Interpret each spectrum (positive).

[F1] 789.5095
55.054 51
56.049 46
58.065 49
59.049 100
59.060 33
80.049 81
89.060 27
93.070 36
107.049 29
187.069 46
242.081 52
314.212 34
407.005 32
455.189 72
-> Fragments with one fitting formula: 107.049 C7H7O+, 93.070 C7H9+, 89.060 C4H9O2+, 80.049 C5H6N+, 59.060 C2H7N2+, 59.049 C3H7O+, 58.065 C3H8N+, 56.049 C3H6N+, 55.054 C4H7+.

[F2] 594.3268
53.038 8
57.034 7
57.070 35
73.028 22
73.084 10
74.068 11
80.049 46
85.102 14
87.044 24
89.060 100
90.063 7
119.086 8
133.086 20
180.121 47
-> Fragments with one fitting formula: 133.086 C6H13O3+, 119.086 C9H11+, 89.060 C4H9O2+, 87.044 C4H7O2+, 85.102 C6H13+, 80.049 C5H6N+, 73.028 C3H5O2+, 57.070 C4H9+, 57.034 C3H5O+, 53.038 C4H5+.

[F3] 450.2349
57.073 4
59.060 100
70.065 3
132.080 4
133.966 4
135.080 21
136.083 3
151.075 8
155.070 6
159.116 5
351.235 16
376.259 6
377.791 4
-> Fragments with one fitting formula: 159.116 C12H15+, 155.070 C8H11O3+, 135.080 C9H11O+, 59.060 C2H7N2+.

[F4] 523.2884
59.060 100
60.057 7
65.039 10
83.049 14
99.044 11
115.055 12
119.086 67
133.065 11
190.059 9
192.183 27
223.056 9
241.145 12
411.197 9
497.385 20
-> Fragments with one fitting formula: 119.086 C9H11+, 115.055 C9H7+, 99.044 C5H7O2+, 65.039 C5H5+, 59.060 C2H7N2+.

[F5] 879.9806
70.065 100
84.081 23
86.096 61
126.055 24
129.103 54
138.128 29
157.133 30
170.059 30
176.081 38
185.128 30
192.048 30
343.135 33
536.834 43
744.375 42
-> Fragments with one fitting formula: 157.133 C8H17N2O+, 138.128 C9H16N+, 129.103 C6H13N2O+, 126.055 C6H8NO2+, 86.096 C5H12N+, 84.081 C5H10N+, 70.065 C4H8N+.

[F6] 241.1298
69.057 18
72.937 14
106.073 12
124.087 93 C6H10N3+
150.102 18 C8H12N3+
156.077 12 C6H10N3O2+
166.098 8 C8H12N3O+
170.093 28 C7H12N3O2+
178.097 42 C9H12N3O+
195.043 16
195.124 22 C9H15N4O+
211.151 27
212.103 19 C9H14N3O3+
224.103 100 C10H14N3O3+
-> C10H17N4O3+; most likely C10H16N4O3 as [M+H]+. No structure assigned. Likely class: Peptidomimetics. (p = 1.00).
Structure candidates for C10H16N4O3 [M+H]+, most likely first: Anserine, Cn1cncc1CC(NC(=O)CCN)C(=O)O (0.30); Balenine, Cn1cnc(CC(NC(=O)CCN)C(=O)O)c1 (0.07); 2-(3-aminopropanoylamino)-3-(4H-imidazol-4-yl)butanoic acid, CC(C1C=NC=N1)C(NC(=O)CCN)C(=O)O (0.05); other (0.58)

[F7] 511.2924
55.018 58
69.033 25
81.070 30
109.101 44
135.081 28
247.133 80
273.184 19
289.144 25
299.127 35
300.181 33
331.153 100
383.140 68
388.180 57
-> Fragments with one fitting formula: 135.081 C9H11O+, 109.101 C8H13+, 81.070 C6H9+, 69.033 C4H5O+, 55.018 C3H3O+.

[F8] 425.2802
59.061 64 C2H7N2+
89.060 100
143.045 65 C5H7N2O3+
174.054 37
194.154 42 C12H20NO+
-> C26H37N2O3+; most likely C26H36N2O3 as [M+H]+. No structure assigned. (p = 0.71).

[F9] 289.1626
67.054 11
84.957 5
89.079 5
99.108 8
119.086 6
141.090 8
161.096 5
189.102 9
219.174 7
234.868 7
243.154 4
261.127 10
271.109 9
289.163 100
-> Fragments with one fitting formula: 119.086 C9H11+, 67.054 C5H7+.

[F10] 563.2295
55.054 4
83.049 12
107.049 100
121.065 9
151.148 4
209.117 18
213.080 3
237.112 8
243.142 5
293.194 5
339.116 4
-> Fragments with one fitting formula: 121.065 C8H9O+, 107.049 C7H7O+, 83.049 C5H7O+.

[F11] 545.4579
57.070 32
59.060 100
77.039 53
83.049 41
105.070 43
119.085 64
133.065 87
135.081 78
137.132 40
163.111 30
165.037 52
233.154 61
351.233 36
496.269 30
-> Fragments with one fitting formula: 137.132 C10H17+, 135.081 C9H11O+, 119.085 C9H11+, 105.070 C8H9+, 83.049 C5H7O+, 77.039 C6H5+, 59.060 C2H7N2+, 57.070 C4H9+.

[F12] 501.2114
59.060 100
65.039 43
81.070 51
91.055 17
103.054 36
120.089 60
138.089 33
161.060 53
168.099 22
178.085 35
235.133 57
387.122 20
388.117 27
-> Fragments with one fitting formula: 103.054 C8H7+, 91.055 C7H7+, 81.070 C6H9+, 65.039 C5H5+, 59.060 C2H7N2+.

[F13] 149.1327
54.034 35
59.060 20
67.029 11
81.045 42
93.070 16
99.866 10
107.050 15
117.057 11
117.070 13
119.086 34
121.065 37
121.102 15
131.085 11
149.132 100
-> Neutral losses: C2H4 to 121.102, C4H8 to 93.070. Fragments with one fitting formula: 119.086 C9H11+, 93.070 C7H9+.

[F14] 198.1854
57.057 30
69.935 37
72.081 100 C4H10N+
93.070 30 C7H9+
97.065 65 C6H9O+
114.980 53
121.101 31 C9H13+
123.080 46
142.122 25 C8H16NO+
152.107 33
180.136 32
181.122 50
181.158 32 C12H21O+
198.185 67 precursor
-> C12H24NO+; most likely C12H23NO as [M+H]+. No structure assigned. (p = 0.86).
Structure candidates for C12H23NO [M+H]+, most likely first: Azacyclotridecan-2-one, O=C1CCCCCCCCCCCN1 (0.17); 4-(oxan-4-yl)-N-propylbut-3-en-1-amine, CCCNCCC=CC1CCOCC1 (0.04); other (0.79)

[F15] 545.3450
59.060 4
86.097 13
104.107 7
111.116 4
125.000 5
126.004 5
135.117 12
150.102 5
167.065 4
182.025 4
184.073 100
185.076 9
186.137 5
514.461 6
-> Fragments with one fitting formula: 135.117 C10H15+, 104.107 C5H14NO+, 86.097 C5H12N+.

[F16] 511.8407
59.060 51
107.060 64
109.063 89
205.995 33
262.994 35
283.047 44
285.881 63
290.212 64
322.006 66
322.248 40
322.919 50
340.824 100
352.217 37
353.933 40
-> Fragments with one fitting formula: 107.060 C6H7N2+, 59.060 C2H7N2+.

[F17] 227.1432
57.033 7 C3H5O+
90.977 24
135.116 5 C10H15+
144.859 7
150.136 7
155.081 5
157.101 5 C12H13+
165.138 7
183.116 10 C14H15+
185.096 14 C13H13O+
197.133 5 C15H17+
199.149 9
209.132 27 C16H17+
227.143 100 precursor
-> Ion formula probably C16H19O+. (p = 0.85).
Structure candidates, most likely first: CC1=C2C=CC=C2C(=O)C2(CCCC2)C12CC2 as [M+H]+ (0.34); Cc1cc2c(c3c1C(=O)CC3C1CC1)CCC2 as [M+H]+ (0.14); 6-methyl-5-methylidene-2,3,4,6,7,8-hexahydroanthracen-1-one, C=C1c2cc3c(cc2CCC1C)C(=O)CCC3 as [M+H]+ (0.06); Lahorenoic acid C, CCC=Cc1ccccc1C=CCCCC(=O)O as [M+H-H2O]+ (0.04); other (0.42)

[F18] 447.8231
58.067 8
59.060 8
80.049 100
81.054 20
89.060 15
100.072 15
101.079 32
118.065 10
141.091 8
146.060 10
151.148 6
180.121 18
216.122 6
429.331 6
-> Fragments with one fitting formula: 151.148 C11H19+, 141.091 C8H13O2+, 118.065 C8H8N+, 89.060 C4H9O2+, 80.049 C5H6N+, 59.060 C2H7N2+.

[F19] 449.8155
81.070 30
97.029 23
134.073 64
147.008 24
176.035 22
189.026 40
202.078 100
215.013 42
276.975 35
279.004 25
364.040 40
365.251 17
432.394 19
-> Fragments with one fitting formula: 97.029 C5H5O2+, 81.070 C6H9+.

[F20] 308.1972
57.070 87 C4H9+
59.049 17 C3H7O+
107.049 16 C7H7O+
150.135 10
207.112 100 C11H15N2O2+
224.139 82 C11H18N3O2+
234.123 14 C12H16N3O2+
267.000 12
268.979 13
271.051 11
272.184 16
280.177 13 C15H24N2O3+•
306.314 11
308.196 50 precursor
-> C16H26N3O3+; most likely C16H25N3O3 as [M+H]+. No structure assigned. (p = 0.83).

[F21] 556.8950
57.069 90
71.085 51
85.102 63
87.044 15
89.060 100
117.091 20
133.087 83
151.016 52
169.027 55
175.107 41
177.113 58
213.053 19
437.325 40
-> Fragments with one fitting formula: 89.060 C4H9O2+, 87.044 C4H7O2+, 85.102 C6H13+, 71.085 C5H11+, 57.069 C4H9+.

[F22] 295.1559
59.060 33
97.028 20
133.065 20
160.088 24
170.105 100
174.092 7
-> Fragments with one fitting formula: 97.028 C5H5O2+, 59.060 C2H7N2+.

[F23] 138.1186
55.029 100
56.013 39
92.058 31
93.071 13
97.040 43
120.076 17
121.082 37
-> Not annotated.

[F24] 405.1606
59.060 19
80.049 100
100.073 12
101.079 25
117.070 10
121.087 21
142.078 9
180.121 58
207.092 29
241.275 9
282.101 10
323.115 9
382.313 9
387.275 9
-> Fragments with one fitting formula: 117.070 C9H9+, 80.049 C5H6N+, 59.060 C2H7N2+.

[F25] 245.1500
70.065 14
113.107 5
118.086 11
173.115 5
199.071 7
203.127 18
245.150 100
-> Ion formula probably C11H21N2O4+.

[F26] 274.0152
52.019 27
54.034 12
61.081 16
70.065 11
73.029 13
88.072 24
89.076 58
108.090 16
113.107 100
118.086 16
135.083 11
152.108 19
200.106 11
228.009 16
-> Neutral losses: CH2O2 to 228.009. Fragments with one fitting formula: 73.029 C3H5O2+, 70.065 C4H8N+, 54.034 C3H4N+.

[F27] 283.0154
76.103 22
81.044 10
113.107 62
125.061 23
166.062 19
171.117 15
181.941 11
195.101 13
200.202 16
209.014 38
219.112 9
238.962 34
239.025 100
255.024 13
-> Neutral losses: CO2 to 239.025, C2H2O3 to 209.014. Fragments with one fitting formula: 81.044 C4H5N2+.

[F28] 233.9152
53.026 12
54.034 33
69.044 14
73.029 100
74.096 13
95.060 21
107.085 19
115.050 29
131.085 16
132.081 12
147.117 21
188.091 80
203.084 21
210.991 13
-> No annotation.

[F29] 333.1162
83.085 3 C6H11+
85.029 11 C4H5O2+
105.110 5
124.077 5
125.108 6
139.075 4 C8H11O2+
177.092 3
230.077 6
251.164 3
259.144 7
275.111 55 C10H20NaO7+
290.217 6
305.189 5
333.115 100 precursor
-> Ion formula probably C12H22NaO9+. (p = 0.57).
